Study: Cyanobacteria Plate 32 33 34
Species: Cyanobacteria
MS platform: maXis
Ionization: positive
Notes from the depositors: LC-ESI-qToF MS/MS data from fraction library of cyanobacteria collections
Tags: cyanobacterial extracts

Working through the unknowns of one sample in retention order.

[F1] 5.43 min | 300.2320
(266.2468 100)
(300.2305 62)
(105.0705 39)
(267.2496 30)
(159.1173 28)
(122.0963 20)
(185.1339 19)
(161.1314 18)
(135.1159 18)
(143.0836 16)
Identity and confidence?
By mass alone: 159.1173 C12H15+, 122.0963 C8H12N+, 105.0705 C8H9+.

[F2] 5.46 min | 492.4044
(492.4044 100) C30H54NO4+ (precursor)
(474.3924 40) C30H52NO3+ (H2O lost)
(196.1701 31) C12H22NO+
(456.3814 30) C30H50NO2+ (2 H2O lost)
(475.3950 19)
(457.3839 17)
(308.2551 16)
(290.2482 14) C19H32NO+
(309.2600 13)
(138.1283 10) C9H16N+
Best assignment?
Ion C30H54NO4+, likely [M+H]+ of C30H53NO4; structure open.

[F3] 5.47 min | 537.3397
(279.1932 100) C15H28NaO3+
(537.3392 80)
(280.1967 22)
Annotation?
Tentatively CC(C)(C)CC(C)(C)c1ccc(OCCOCCOCCOCCOCCOCCOCCO)cc1 (C28H50O8, [M+Na]+). A better scan would help confirm this.
Structure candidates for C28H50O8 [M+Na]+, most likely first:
- CC(C)(C)CC(C)(C)c1ccc(OCCOCCOCCOCCOCCOCCOCCO)cc1 0.60
- other 0.40

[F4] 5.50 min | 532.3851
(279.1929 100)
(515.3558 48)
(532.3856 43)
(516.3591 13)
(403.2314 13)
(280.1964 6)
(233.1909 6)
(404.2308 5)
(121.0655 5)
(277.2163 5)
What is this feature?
Composition C28H54NO8+; not identified further. A better scan would help confirm this.

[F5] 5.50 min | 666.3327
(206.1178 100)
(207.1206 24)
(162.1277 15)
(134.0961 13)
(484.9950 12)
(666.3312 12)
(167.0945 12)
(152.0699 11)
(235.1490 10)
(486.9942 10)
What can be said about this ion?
By mass alone: 162.1277 C11H16N+, 134.0961 C9H12N+.

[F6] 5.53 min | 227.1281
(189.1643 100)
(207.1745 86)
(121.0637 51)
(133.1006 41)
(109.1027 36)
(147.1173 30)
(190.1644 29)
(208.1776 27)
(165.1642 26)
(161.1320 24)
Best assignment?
Composition C12H19O4+; not identified further. Some main peaks are unassigned, so the spectrum may be mixed.

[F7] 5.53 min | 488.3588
(471.3315 100) C26H47O7+ (NH3 lost)
(488.3574 64) C26H50NO7+ (precursor)
(359.2066 49) C18H31O7+ from *c1ccc(OCCOCCOCCOCCOCCOCCO)cc1
(472.3385 34)
(121.0636 17)
(360.2100 17)
(233.1886 14) C16H25O+ from *CCOc1ccc(C(C)(C)CC(C)(C)C)cc1
(133.0851 14)
(277.2142 14)
(298.2728 11) C18H36NO2+ (C8H14O5 lost)
Which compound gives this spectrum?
[M+NH4]+ of C26H46O7, probably CC(C)(C)CC(C)(C)c1ccc(OCCOCCOCCOCCOCCOCCO)cc1.
Structure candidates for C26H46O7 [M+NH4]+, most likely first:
- CC(C)(C)CC(C)(C)c1ccc(OCCOCCOCCOCCOCCOCCO)cc1 0.74
- other 0.26

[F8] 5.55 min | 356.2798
(227.1286 100) C12H19O4+ (C8H19N lost)
(121.0646 12) C8H9O+
(165.0914 11) C10H13O2+ (C10H25NO2 lost)
(228.1317 9)
(356.2808 3) C20H38NO4+ (precursor)
(279.1933 3)
Annotation?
Tentatively CC(C)(C)CC(C)(C)c1ccc(OCCOCCOCCO)cc1 (C20H34O4, [M+NH4]+). Class: Benzene and substituted derivatives.
Structure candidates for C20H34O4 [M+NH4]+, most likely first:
- CC(C)(C)CC(C)(C)c1ccc(OCCOCCOCCO)cc1 0.63
- CCCCCC(C)(C)c1ccc(OCCOCCOCCO)cc1 0.06
- other 0.31

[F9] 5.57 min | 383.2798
(271.1543 100) C14H23O5+ (C8H16 lost)
(165.0899 17) C10H13O2+
(121.0653 13) C8H9O+
(272.1565 11)
(209.1168 7) C12H17O3+ (C10H22O2 lost)
(277.2144 5) C18H29O2+ (C4H10O3 lost)
(233.1929 5)
(383.2804 5) C22H39O5+ (precursor)
(307.2073 5)
(133.0864 5)
Best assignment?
Tentatively Triton X-45(n=4), CC(C)(C)CC(C)(C)c1ccc(OCCOCCOCCOCCO)cc1 (C22H38O5, [M+H]+).
Structure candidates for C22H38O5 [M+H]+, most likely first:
- Triton X-45(n=4), CC(C)(C)CC(C)(C)c1ccc(OCCOCCOCCOCCO)cc1 0.67
- CCCCCC(C)(C)c1ccc(OCCOCCOCCOCCO)cc1 0.04
- other 0.29

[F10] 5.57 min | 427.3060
(315.1813 100) C16H27O6+ (C8H16 lost)
(427.3089 39) C24H43O6+ (precursor)
(133.0846 31)
(316.1822 20)
(178.0670 19)
(233.1868 17)
(121.0656 16) C8H9O+
(209.1181 15) C12H17O3+
(277.2151 12) C18H29O2+ (C6H14O4 lost)
(285.2157 11)
Identity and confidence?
Best ion formula, uncertain: C24H43O6+.
Structure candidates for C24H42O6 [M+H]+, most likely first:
- CCCCC(CCC)OCCOCCOCCOCCOCCOc1ccccc1 0.29
- CC(C)(C)CC(C)(C)c1ccc(OCCOCCOCCOCCOCCO)cc1 0.13
- CCCCCCCCc1ccc(OCCOCCOCCOCCOCCO)cc1 0.07
- CCCCCCCCOCCOCCOCCOCCOCCOc1ccccc1 0.07
- CCCCCC(C)(C)c1ccc(OCCOCCOCCOCCOCCO)cc1 0.04
- other 0.40

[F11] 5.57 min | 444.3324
(315.1808 100) C16H27O6+ (C8H19N lost)
(427.3057 66) C24H43O6+ (NH3 lost)
(121.0647 31) C8H9O+
(168.0776 25) C9H12O3+•
(444.3307 25) C24H46NO6+ (precursor)
(316.1844 24)
(223.0968 24) C12H15O4+
(165.0892 23)
(428.3099 22)
(277.2154 18)
Annotation?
Best ion formula, uncertain: C24H46NO6+.

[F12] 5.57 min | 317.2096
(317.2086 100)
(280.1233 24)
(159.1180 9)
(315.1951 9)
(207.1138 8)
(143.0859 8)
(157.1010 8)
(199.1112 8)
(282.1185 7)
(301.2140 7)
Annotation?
Composition C20H29O3+; not identified further. A better scan would help confirm this.

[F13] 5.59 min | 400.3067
(271.1550 100) C14H23O5+ (C8H19N lost)
(383.2787 31) C22H39O5+ (NH3 lost)
(227.1273 20) C12H19O4+ (C10H23NO lost)
(121.0634 18)
(272.1573 14)
(165.0911 12) C10H13O2+
(228.1272 7)
(273.1584 7)
(233.1866 6)
(400.3057 6) C22H42NO5+ (precursor)
What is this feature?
Tentatively Triton X-45(n=4), CC(C)(C)CC(C)(C)c1ccc(OCCOCCOCCOCCO)cc1 (C22H38O5, [M+NH4]+). Class: Benzene and substituted derivatives.
Structure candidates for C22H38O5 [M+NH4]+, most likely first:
- Triton X-45(n=4), CC(C)(C)CC(C)(C)c1ccc(OCCOCCOCCOCCO)cc1 0.65
- CCCCCC(C)(C)c1ccc(OCCOCCOCCOCCO)cc1 0.03
- other 0.32

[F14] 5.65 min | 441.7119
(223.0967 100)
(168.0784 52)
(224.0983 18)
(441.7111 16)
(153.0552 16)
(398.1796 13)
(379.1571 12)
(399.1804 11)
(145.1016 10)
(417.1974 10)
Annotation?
By mass alone: 153.0552 C8H9O3+, 145.1016 C11H13+.

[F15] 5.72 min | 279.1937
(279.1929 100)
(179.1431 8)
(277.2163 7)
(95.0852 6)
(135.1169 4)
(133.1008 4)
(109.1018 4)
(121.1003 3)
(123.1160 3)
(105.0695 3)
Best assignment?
By mass alone: 135.1169 C10H15+, 133.1008 C10H13+, 109.1018 C8H13+, 105.0695 C8H9+, 95.0852 C7H11+.

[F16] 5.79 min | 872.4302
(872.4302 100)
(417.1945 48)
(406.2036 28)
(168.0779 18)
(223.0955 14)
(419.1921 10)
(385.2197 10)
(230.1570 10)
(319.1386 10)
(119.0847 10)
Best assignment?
No confident match or formula.

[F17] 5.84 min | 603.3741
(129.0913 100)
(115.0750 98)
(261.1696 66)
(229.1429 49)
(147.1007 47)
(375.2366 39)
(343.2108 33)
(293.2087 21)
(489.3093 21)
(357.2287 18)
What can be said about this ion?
By mass alone: 129.0913 C7H13O2+.

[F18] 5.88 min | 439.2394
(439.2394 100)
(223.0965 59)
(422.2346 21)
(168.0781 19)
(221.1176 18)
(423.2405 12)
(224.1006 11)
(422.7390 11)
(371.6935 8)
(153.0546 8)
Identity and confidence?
No annotation.

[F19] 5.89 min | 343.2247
(343.2234 100) C20H32NaO3+ (precursor)
(341.2053 38)
(325.2144 19) C20H30NaO2+ (H2O lost)
(131.0868 11)
(129.0694 10) C10H9+
(183.1154 10)
(155.0845 9) C12H11+ (C8H21NaO3 lost)
(182.1084 9) C14H14+•
(270.1953 8) C17H27NaO+•
(326.2229 8) C20H31NaO2+•
Best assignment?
Best ion formula, uncertain: C20H32NaO3+.

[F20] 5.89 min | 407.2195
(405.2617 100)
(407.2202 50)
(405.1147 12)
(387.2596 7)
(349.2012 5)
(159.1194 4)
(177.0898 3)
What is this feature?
Best ion formula, uncertain: C24H32NaO4+. A better scan would help confirm this. Some main peaks are unassigned, so the spectrum may be mixed.

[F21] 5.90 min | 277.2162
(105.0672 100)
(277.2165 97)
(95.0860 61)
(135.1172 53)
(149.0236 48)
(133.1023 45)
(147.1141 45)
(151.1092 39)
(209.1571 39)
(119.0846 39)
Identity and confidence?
Ion C18H29O2+, likely [M+H]+ of C18H28O2; structure open. Some main peaks are unassigned, so the spectrum may be mixed.

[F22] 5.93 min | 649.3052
(284.1498 100) C14H22NO5+
(445.2330 97)
(256.1534 28) C13H22NO4+
(446.2354 28)
(285.1501 20)
(649.3081 12) C35H45N4O6S+ (precursor)
(143.1059 8) C8H15O2+
(447.2432 8)
(199.0974 8)
(257.1577 7)
Identity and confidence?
Ion C35H45N4O6S+, likely [M+H]+ of C35H44N4O6S; structure open.

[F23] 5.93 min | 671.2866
(671.2866 100) C35H44N4NaO6S+ (precursor)
(555.2396 59)
(556.2448 23)
(140.1065 11) C8H14NO+
(149.0959 9) C10H13O+
(168.1025 8) C9H14NO2+
(557.2331 8)
(189.1040 7)
(388.1457 7)
(325.1880 6)
What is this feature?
Ion C35H44N4NaO6S+, likely [M+Na]+ of C35H44N4O6S; structure open. Another ion of the same compound would help confirm this.

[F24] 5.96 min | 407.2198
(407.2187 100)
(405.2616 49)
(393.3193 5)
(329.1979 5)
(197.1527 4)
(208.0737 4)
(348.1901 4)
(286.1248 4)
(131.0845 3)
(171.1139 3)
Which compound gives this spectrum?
Best ion formula, uncertain: C24H32NaO4+. A better scan would help confirm this.

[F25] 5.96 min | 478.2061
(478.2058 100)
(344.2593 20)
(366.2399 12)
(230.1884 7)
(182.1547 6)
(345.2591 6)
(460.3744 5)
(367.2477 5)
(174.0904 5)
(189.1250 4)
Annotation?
Unknown.

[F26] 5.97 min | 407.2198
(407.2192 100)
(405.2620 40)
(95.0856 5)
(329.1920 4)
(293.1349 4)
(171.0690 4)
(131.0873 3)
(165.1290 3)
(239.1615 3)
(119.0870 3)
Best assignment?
Ion C24H32NaO4+, likely [M+Na]+ of C24H32O4; structure open.

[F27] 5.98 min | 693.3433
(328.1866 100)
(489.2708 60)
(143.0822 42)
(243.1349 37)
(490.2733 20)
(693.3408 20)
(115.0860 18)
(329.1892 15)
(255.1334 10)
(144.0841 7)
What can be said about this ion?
By mass alone: 115.0860 C5H11N2O+.

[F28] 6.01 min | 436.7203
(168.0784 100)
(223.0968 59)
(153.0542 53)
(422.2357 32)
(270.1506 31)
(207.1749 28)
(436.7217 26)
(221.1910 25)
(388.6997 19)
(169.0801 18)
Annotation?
Unassigned.

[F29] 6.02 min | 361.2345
(361.2358 100) C20H34NaO4+ (precursor)
(163.0750 9) C10H11O2+ (C10H23NaO2 lost)
(283.2272 9) C17H31O3+ (C3H3NaO lost)
(359.2168 8)
(121.0992 7)
(231.0993 7) C12H16NaO3+ (C8H18O lost)
(190.1010 7)
(341.2012 5)
(166.0675 5)
(195.1026 5) C11H15O3+ (C9H19NaO lost)
Identity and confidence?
Best ion formula, uncertain: C20H34NaO4+. A better scan would help confirm this.

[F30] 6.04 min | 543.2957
(543.2937 100) C31H43O8+ (precursor)
(107.0487 41) C7H7O+
(227.0923 26) C11H15O5+
(173.0960 20) C12H13O+
(99.0441 19) C5H7O2+
(299.1993 19) C20H27O2+
(525.2835 16) C31H41O7+ (H2O lost)
(163.1101 16)
(191.1073 15) C12H15O2+
(213.1273 14) C15H17O+
Which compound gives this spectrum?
Best ion formula, uncertain: C31H43O8+.

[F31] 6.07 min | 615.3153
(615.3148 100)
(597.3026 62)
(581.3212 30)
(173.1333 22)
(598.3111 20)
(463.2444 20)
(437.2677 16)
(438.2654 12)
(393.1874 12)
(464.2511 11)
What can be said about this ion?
Precursor loses H2O to 597.3026. By mass alone: 173.1333 C13H17+.

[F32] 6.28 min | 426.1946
(426.1943 100) C24H29ClN3O2+ (precursor)
(390.2161 11) C24H28N3O2+ (HCl lost)
(141.0665 6) C6H9N2O2+
(168.0711 4) C10H13Cl+•
(155.0620 3) C9H12Cl+
(135.1195 3)
(133.0639 3) C9H9O+
(109.1057 3)
(388.2578 3)
(163.1149 3)
Best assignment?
Best ion formula, uncertain: C24H29ClN3O2+.

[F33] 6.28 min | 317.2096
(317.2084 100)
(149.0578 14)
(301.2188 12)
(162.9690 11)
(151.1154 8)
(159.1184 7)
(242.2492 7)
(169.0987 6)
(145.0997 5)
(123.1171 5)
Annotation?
Best ion formula, uncertain: C18H30NaO3+. Another ion of the same compound would help confirm this.

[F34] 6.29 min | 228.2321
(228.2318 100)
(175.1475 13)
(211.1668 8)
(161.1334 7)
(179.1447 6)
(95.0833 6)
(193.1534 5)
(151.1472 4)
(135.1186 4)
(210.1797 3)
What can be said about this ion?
Best ion formula, uncertain: C14H30NO+. A better scan would help confirm this.
